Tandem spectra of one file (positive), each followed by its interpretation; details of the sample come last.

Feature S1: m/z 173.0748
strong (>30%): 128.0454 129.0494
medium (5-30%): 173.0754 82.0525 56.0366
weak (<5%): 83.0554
Best structure, with high confidence: Metronidazole, Cc1ncc([N+](=O)[O-])n1CCO (C6H9N3O3, [M+H]+). Likely class: Azoles. The selected precursor is its M+1 isotope peak. Confidence 0.93. RT = 2.2 min

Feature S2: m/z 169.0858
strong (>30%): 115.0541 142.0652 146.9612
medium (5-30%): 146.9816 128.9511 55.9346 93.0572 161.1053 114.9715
Composition C9H13O3+; not identified further. Much of the strong signal is not assigned to this ion. RT = 2.5 min

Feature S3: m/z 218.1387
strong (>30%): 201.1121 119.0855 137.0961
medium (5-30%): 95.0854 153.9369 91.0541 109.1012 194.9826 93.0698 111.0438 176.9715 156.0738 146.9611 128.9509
Ion C10H20NO4+, likely [M+NH4]+ of C10H16O4; structure open. Confidence 0.90. RT = 4.4 min.
Peaks:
m/z 201.1121 C10H17O4+ loss of NH3
m/z 137.0961 C9H13O+ loss of CH7NO3
m/z 119.0855 C9H11+ loss of CH9NO4
m/z 111.0438 C6H7O2+
m/z 109.1012 C8H13+
m/z 95.0854 C7H11+
m/z 93.0698 C7H9+
m/z 91.0541 C7H7+

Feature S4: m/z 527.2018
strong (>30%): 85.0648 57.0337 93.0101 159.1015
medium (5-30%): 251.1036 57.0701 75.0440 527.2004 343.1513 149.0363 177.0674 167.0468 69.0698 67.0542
By mass alone: 159.1015 C8H15O3+, 85.0648 C5H9O+, 75.0440 C3H7O2+, 69.0698 C5H9+, 67.0542 C5H7+, 57.0701 C4H9+, 57.0337 C3H5O+. RT = 4.5 min

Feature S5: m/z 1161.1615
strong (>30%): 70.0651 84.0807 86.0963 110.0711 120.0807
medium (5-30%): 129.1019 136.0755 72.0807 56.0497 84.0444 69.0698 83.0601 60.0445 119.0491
By mass alone: 136.0755 C8H10NO+, 129.1019 C6H13N2O+, 120.0807 C8H10N+, 110.0711 C5H8N3+, 86.0963 C5H12N+, 84.0807 C5H10N+, 84.0444 C4H6NO+, 83.0601 C4H7N2+, 72.0807 C4H10N+, 70.0651 C4H8N+, 69.0698 C5H9+, 60.0445 C2H6NO+, 56.0497 C3H6N+. RT = 4.7 min

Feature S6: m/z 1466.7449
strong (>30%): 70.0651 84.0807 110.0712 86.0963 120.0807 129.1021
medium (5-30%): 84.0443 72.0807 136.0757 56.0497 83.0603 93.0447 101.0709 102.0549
By mass alone: 136.0757 C8H10NO+, 129.1021 C6H13N2O+, 120.0807 C8H10N+, 110.0712 C5H8N3+, 102.0549 C4H8NO2+, 101.0709 C4H9N2O+, 93.0447 C5H5N2+, 86.0963 C5H12N+, 84.0807 C5H10N+, 84.0443 C4H6NO+, 83.0603 C4H7N2+, 72.0807 C4H10N+, 70.0651 C4H8N+, 56.0497 C3H6N+. RT = 4.7 min

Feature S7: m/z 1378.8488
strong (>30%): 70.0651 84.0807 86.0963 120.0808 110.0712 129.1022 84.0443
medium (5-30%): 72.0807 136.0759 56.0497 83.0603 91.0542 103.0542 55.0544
By mass alone: 136.0759 C8H10NO+, 129.1022 C6H13N2O+, 120.0808 C8H10N+, 110.0712 C5H8N3+, 103.0542 C8H7+, 91.0542 C7H7+, 86.0963 C5H12N+, 84.0807 C5H10N+, 84.0443 C4H6NO+, 83.0603 C4H7N2+, 72.0807 C4H10N+, 70.0651 C4H8N+, 56.0497 C3H6N+, 55.0544 C4H7+. RT = 4.8 min

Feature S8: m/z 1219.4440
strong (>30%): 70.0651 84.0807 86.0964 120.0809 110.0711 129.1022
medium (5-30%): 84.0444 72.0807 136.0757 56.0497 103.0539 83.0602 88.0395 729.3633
By mass alone: 136.0757 C8H10NO+, 129.1022 C6H13N2O+, 120.0809 C8H10N+, 110.0711 C5H8N3+, 103.0539 C8H7+, 88.0395 C3H6NO2+, 86.0964 C5H12N+, 84.0807 C5H10N+, 84.0444 C4H6NO+, 83.0602 C4H7N2+, 72.0807 C4H10N+, 70.0651 C4H8N+, 56.0497 C3H6N+. RT = 4.8 min

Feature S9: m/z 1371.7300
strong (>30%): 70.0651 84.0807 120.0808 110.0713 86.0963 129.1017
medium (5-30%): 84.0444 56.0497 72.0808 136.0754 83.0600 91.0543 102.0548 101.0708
By mass alone: 136.0754 C8H10NO+, 129.1017 C6H13N2O+, 120.0808 C8H10N+, 110.0713 C5H8N3+, 102.0548 C4H8NO2+, 101.0708 C4H9N2O+, 91.0543 C7H7+, 86.0963 C5H12N+, 84.0807 C5H10N+, 84.0444 C4H6NO+, 83.0600 C4H7N2+, 72.0808 C4H10N+, 70.0651 C4H8N+, 56.0497 C3H6N+. RT = 4.9 min

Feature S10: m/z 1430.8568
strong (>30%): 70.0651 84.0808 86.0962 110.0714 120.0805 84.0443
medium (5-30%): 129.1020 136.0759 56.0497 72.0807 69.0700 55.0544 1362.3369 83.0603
By mass alone: 136.0759 C8H10NO+, 129.1020 C6H13N2O+, 120.0805 C8H10N+, 110.0714 C5H8N3+, 86.0962 C5H12N+, 84.0808 C5H10N+, 84.0443 C4H6NO+, 83.0603 C4H7N2+, 72.0807 C4H10N+, 70.0651 C4H8N+, 69.0700 C5H9+, 56.0497 C3H6N+, 55.0544 C4H7+. RT = 5.0 min

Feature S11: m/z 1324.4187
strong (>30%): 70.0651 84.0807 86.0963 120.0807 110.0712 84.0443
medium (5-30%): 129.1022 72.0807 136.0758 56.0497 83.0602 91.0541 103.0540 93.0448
By mass alone: 136.0758 C8H10NO+, 129.1022 C6H13N2O+, 120.0807 C8H10N+, 110.0712 C5H8N3+, 103.0540 C8H7+, 93.0448 C5H5N2+, 91.0541 C7H7+, 86.0963 C5H12N+, 84.0807 C5H10N+, 84.0443 C4H6NO+, 83.0602 C4H7N2+, 72.0807 C4H10N+, 70.0651 C4H8N+, 56.0497 C3H6N+. RT = 5.0 min

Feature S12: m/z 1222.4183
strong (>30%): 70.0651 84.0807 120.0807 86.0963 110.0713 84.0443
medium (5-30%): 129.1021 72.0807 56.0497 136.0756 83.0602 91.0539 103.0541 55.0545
By mass alone: 136.0756 C8H10NO+, 129.1021 C6H13N2O+, 120.0807 C8H10N+, 110.0713 C5H8N3+, 103.0541 C8H7+, 91.0539 C7H7+, 86.0963 C5H12N+, 84.0807 C5H10N+, 84.0443 C4H6NO+, 83.0602 C4H7N2+, 72.0807 C4H10N+, 70.0651 C4H8N+, 56.0497 C3H6N+, 55.0545 C4H7+. RT = 5.2 min

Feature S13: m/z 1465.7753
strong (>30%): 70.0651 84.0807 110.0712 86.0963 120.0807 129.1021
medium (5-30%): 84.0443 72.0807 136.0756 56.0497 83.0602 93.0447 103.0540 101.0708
By mass alone: 136.0756 C8H10NO+, 129.1021 C6H13N2O+, 120.0807 C8H10N+, 110.0712 C5H8N3+, 103.0540 C8H7+, 101.0708 C4H9N2O+, 93.0447 C5H5N2+, 86.0963 C5H12N+, 84.0807 C5H10N+, 84.0443 C4H6NO+, 83.0602 C4H7N2+, 72.0807 C4H10N+, 70.0651 C4H8N+, 56.0497 C3H6N+. RT = 5.2 min

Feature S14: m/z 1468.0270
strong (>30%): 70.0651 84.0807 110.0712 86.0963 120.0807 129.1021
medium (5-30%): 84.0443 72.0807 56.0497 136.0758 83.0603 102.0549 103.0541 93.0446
By mass alone: 136.0758 C8H10NO+, 129.1021 C6H13N2O+, 120.0807 C8H10N+, 110.0712 C5H8N3+, 103.0541 C8H7+, 102.0549 C4H8NO2+, 93.0446 C5H5N2+, 86.0963 C5H12N+, 84.0807 C5H10N+, 84.0443 C4H6NO+, 83.0603 C4H7N2+, 72.0807 C4H10N+, 70.0651 C4H8N+, 56.0497 C3H6N+. RT = 5.2 min

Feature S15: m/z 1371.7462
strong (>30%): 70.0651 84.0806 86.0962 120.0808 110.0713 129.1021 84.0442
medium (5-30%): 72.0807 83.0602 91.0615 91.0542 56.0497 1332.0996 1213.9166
By mass alone: 129.1021 C6H13N2O+, 120.0808 C8H10N+, 110.0713 C5H8N3+, 91.0542 C7H7+, 86.0962 C5H12N+, 84.0806 C5H10N+, 84.0442 C4H6NO+, 83.0602 C4H7N2+, 72.0807 C4H10N+, 70.0651 C4H8N+, 56.0497 C3H6N+. RT = 5.3 min

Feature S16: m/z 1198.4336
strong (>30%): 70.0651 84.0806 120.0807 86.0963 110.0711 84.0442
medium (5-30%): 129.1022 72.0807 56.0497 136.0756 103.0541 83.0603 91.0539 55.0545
By mass alone: 136.0756 C8H10NO+, 129.1022 C6H13N2O+, 120.0807 C8H10N+, 110.0711 C5H8N3+, 103.0541 C8H7+, 91.0539 C7H7+, 86.0963 C5H12N+, 84.0806 C5H10N+, 84.0442 C4H6NO+, 83.0603 C4H7N2+, 72.0807 C4H10N+, 70.0651 C4H8N+, 56.0497 C3H6N+, 55.0545 C4H7+. RT = 5.3 min

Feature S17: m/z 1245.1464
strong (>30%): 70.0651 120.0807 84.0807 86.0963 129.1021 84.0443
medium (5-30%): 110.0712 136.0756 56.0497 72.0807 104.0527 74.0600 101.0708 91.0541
By mass alone: 136.0756 C8H10NO+, 129.1021 C6H13N2O+, 120.0807 C8H10N+, 110.0712 C5H8N3+, 101.0708 C4H9N2O+, 91.0541 C7H7+, 86.0963 C5H12N+, 84.0807 C5H10N+, 84.0443 C4H6NO+, 74.0600 C3H8NO+, 72.0807 C4H10N+, 70.0651 C4H8N+, 56.0497 C3H6N+. RT = 5.3 min

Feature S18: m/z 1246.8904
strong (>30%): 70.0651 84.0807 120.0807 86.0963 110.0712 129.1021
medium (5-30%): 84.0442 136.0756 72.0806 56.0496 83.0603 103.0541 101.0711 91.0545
By mass alone: 136.0756 C8H10NO+, 129.1021 C6H13N2O+, 120.0807 C8H10N+, 110.0712 C5H8N3+, 103.0541 C8H7+, 101.0711 C4H9N2O+, 91.0545 C7H7+, 86.0963 C5H12N+, 84.0807 C5H10N+, 84.0442 C4H6NO+, 83.0603 C4H7N2+, 72.0806 C4H10N+, 70.0651 C4H8N+, 56.0496 C3H6N+. RT = 5.3 min

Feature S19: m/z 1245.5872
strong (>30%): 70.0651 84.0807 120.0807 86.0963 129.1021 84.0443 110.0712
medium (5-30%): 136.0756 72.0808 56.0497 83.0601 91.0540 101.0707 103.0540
By mass alone: 136.0756 C8H10NO+, 129.1021 C6H13N2O+, 120.0807 C8H10N+, 110.0712 C5H8N3+, 103.0540 C8H7+, 101.0707 C4H9N2O+, 91.0540 C7H7+, 86.0963 C5H12N+, 84.0807 C5H10N+, 84.0443 C4H6NO+, 83.0601 C4H7N2+, 72.0808 C4H10N+, 70.0651 C4H8N+, 56.0497 C3H6N+. RT = 5.3 min

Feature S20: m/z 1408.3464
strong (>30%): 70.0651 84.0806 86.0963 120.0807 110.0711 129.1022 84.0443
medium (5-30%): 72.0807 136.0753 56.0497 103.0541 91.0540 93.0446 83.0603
By mass alone: 136.0753 C8H10NO+, 129.1022 C6H13N2O+, 120.0807 C8H10N+, 110.0711 C5H8N3+, 103.0541 C8H7+, 93.0446 C5H5N2+, 91.0540 C7H7+, 86.0963 C5H12N+, 84.0806 C5H10N+, 84.0443 C4H6NO+, 83.0603 C4H7N2+, 72.0807 C4H10N+, 70.0651 C4H8N+, 56.0497 C3H6N+. RT = 5.5 min

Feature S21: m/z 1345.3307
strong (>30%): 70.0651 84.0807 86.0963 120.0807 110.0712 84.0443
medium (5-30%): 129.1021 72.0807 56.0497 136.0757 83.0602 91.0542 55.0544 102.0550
By mass alone: 136.0757 C8H10NO+, 129.1021 C6H13N2O+, 120.0807 C8H10N+, 110.0712 C5H8N3+, 102.0550 C4H8NO2+, 91.0542 C7H7+, 86.0963 C5H12N+, 84.0807 C5H10N+, 84.0443 C4H6NO+, 83.0602 C4H7N2+, 72.0807 C4H10N+, 70.0651 C4H8N+, 56.0497 C3H6N+, 55.0544 C4H7+. RT = 5.5 min

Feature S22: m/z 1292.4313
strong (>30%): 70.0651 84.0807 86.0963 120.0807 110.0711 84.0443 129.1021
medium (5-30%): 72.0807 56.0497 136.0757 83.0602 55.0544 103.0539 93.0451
By mass alone: 136.0757 C8H10NO+, 129.1021 C6H13N2O+, 120.0807 C8H10N+, 110.0711 C5H8N3+, 103.0539 C8H7+, 93.0451 C5H5N2+, 86.0963 C5H12N+, 84.0807 C5H10N+, 84.0443 C4H6NO+, 83.0602 C4H7N2+, 72.0807 C4H10N+, 70.0651 C4H8N+, 56.0497 C3H6N+, 55.0544 C4H7+. RT = 5.6 min

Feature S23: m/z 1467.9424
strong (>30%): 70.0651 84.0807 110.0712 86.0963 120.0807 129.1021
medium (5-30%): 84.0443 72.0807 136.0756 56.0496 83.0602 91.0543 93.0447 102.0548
By mass alone: 136.0756 C8H10NO+, 129.1021 C6H13N2O+, 120.0807 C8H10N+, 110.0712 C5H8N3+, 102.0548 C4H8NO2+, 93.0447 C5H5N2+, 91.0543 C7H7+, 86.0963 C5H12N+, 84.0807 C5H10N+, 84.0443 C4H6NO+, 83.0602 C4H7N2+, 72.0807 C4H10N+, 70.0651 C4H8N+, 56.0496 C3H6N+. RT = 5.6 min

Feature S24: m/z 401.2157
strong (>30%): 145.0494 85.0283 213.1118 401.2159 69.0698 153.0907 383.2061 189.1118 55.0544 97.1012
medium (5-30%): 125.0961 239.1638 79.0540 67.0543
Ion formula probably C20H33O8+. Confidence 0.69. RT = 5.6 min.
Peaks:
m/z 401.2159 C20H33O8+ (precursor)
m/z 383.2061 C20H31O7+ loss of H2O
m/z 239.1638 C14H23O3+
m/z 213.1118 C11H17O4+
m/z 189.1118 C9H17O4+
m/z 153.0907 C9H13O2+
m/z 145.0494 C6H9O4+
m/z 125.0961 C8H13O+
m/z 97.1012 C7H13+
m/z 85.0283 C4H5O2+
m/z 79.0540 C6H7+
m/z 69.0698 C5H9+
m/z 67.0543 C5H7+
m/z 55.0544 C4H7+

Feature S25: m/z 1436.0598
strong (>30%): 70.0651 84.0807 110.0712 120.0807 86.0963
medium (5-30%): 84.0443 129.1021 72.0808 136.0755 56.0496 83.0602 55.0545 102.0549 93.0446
By mass alone: 136.0755 C8H10NO+, 129.1021 C6H13N2O+, 120.0807 C8H10N+, 110.0712 C5H8N3+, 102.0549 C4H8NO2+, 93.0446 C5H5N2+, 86.0963 C5H12N+, 84.0807 C5H10N+, 84.0443 C4H6NO+, 83.0602 C4H7N2+, 72.0808 C4H10N+, 70.0651 C4H8N+, 56.0496 C3H6N+, 55.0545 C4H7+. RT = 5.6 min

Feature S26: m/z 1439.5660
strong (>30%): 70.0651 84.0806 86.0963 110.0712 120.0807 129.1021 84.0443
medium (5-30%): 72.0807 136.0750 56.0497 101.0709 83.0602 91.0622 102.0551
By mass alone: 129.1021 C6H13N2O+, 120.0807 C8H10N+, 110.0712 C5H8N3+, 102.0551 C4H8NO2+, 101.0709 C4H9N2O+, 86.0963 C5H12N+, 84.0806 C5H10N+, 84.0443 C4H6NO+, 83.0602 C4H7N2+, 72.0807 C4H10N+, 70.0651 C4H8N+, 56.0497 C3H6N+. RT = 5.6 min

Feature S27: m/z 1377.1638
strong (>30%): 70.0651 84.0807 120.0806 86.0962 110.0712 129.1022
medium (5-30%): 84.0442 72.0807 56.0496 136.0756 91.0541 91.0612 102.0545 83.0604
By mass alone: 136.0756 C8H10NO+, 129.1022 C6H13N2O+, 120.0806 C8H10N+, 110.0712 C5H8N3+, 102.0545 C4H8NO2+, 91.0541 C7H7+, 86.0962 C5H12N+, 84.0807 C5H10N+, 84.0442 C4H6NO+, 83.0604 C4H7N2+, 72.0807 C4H10N+, 70.0651 C4H8N+, 56.0496 C3H6N+. RT = 5.6 min

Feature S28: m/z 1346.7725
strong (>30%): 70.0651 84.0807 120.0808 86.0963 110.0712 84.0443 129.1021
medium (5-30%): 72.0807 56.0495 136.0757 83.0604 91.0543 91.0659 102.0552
By mass alone: 136.0757 C8H10NO+, 129.1021 C6H13N2O+, 120.0808 C8H10N+, 110.0712 C5H8N3+, 102.0552 C4H8NO2+, 91.0543 C7H7+, 86.0963 C5H12N+, 84.0807 C5H10N+, 84.0443 C4H6NO+, 83.0604 C4H7N2+, 72.0807 C4H10N+, 70.0651 C4H8N+, 56.0495 C3H6N+. RT = 5.6 min

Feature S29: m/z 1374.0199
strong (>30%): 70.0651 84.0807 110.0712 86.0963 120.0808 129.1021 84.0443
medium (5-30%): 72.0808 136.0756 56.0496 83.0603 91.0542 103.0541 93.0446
By mass alone: 136.0756 C8H10NO+, 129.1021 C6H13N2O+, 120.0808 C8H10N+, 110.0712 C5H8N3+, 103.0541 C8H7+, 93.0446 C5H5N2+, 91.0542 C7H7+, 86.0963 C5H12N+, 84.0807 C5H10N+, 84.0443 C4H6NO+, 83.0603 C4H7N2+, 72.0808 C4H10N+, 70.0651 C4H8N+, 56.0496 C3H6N+. RT = 5.7 min

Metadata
Species: Mus musculus
MS platform: Q Exactive
Extract: 70% methanol
Material: blood serum
Title: BAAT knockout mouse metabolome
